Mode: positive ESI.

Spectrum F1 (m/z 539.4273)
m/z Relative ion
205.162 29
223.168 39
263.235 34
279.230 45
343.264 68
361.281 39
372.304 26
375.360 27
379.282 85
391.357 86 C26H47O2+
393.369 36
405.372 71 C27H49O2+
457.400 31
467.390 69 C32H51O2+ (loss of H8O4)
468.395 51
485.399 83 C32H53O3+ (loss of 3 H2O)
486.398 69
503.407 349 C32H55O4+ (loss of 2 H2O)
504.412 241
521.419 999 C32H57O5+ (loss of H2O)
522.426 174
539.432 608 C32H59O6+ precursor
Assignment: Ion C32H59O6+, likely [M+H]+ of C32H58O6; structure open. Elutes at 1.4 min.
Chance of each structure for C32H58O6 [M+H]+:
- 0.11 13,20-dioxodotriacontanedioic acid, O=C(O)CCCCCCCCCCCC(=O)CCCCCCC(=O)CCCCCCCCCCCC(=O)O
- 0.89 other

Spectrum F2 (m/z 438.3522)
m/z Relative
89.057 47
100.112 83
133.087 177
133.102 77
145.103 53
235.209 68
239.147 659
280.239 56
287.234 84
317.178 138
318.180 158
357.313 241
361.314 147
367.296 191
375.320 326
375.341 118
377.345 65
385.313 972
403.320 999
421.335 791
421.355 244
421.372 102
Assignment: By mass alone: 133.102 C10H13+, 100.112 C6H14N+. Elutes at 1.5 min.

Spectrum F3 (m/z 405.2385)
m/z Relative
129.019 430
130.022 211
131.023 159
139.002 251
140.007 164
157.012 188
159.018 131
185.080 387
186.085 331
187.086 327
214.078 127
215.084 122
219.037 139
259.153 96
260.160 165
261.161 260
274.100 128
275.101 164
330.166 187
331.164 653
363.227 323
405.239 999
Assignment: Mass differences fit C2H2O to 363.227. By mass alone: 129.019 C5H5O4+. Elutes at 1.5 min.

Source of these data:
Sample metadata: run type: pooled QC; method: reversed-phase LC-MS, positive mode, QTOF
Title: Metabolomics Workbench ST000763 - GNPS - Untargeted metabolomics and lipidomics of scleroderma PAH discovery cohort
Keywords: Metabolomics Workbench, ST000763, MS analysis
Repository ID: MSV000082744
